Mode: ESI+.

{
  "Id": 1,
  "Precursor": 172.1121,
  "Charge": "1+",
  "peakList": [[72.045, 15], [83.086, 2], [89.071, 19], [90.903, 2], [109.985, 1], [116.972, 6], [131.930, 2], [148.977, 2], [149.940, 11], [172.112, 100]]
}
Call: Best ion formula, uncertain: C12H14N+. This ion alone may not settle the call. Observed at 9.4 min.

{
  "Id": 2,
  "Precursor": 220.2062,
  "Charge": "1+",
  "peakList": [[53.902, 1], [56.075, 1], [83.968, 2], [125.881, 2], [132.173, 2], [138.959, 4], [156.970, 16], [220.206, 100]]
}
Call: Ion formula C15H26N+; adduct and structure open. This scan alone may not settle the call. Observed at 9.4 min.

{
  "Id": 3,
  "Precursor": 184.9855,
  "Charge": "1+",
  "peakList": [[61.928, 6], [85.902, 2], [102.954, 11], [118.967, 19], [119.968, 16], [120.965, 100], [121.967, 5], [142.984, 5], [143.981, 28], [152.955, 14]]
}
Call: Likely inorganic or metal-containing ion. Observed at 9.4 min.

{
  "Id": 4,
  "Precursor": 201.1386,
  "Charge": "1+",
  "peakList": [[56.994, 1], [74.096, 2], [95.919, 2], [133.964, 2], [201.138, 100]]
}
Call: Best ion formula, uncertain: C13H17N2+. Observed at 9.4 min.

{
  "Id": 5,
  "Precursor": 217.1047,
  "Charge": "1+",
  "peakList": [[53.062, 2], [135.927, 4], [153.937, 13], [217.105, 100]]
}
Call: Likely inorganic or metal-containing ion. This scan alone may not settle the call. Observed at 9.4 min.

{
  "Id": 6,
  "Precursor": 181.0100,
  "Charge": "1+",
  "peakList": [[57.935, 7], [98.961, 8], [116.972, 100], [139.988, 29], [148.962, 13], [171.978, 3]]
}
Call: Likely inorganic or metal-containing ion. Observed at 9.5 min.

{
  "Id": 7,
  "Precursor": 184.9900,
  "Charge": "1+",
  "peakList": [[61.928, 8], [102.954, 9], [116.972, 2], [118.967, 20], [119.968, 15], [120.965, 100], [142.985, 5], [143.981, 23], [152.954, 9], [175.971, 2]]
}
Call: Likely inorganic or metal-containing ion. Observed at 9.6 min.

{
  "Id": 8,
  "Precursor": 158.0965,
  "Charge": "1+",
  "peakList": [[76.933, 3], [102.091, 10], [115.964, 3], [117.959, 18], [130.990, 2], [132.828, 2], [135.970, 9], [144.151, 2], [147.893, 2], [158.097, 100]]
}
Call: Likely inorganic or metal-containing ion. Observed at 9.6 min.

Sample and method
Organism or sample type: Rattus norvegicus
Instrument: Q Exactive
Study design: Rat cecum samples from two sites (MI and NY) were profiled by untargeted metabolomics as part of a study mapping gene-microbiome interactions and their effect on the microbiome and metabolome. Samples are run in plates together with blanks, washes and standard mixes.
Run details: setting: site NY; extract: 50% MeOH; method: C18 reverse phase, positive mode, Q Exactive; material: cecum
Project: CMI - SEED - Cecum Metabolomics
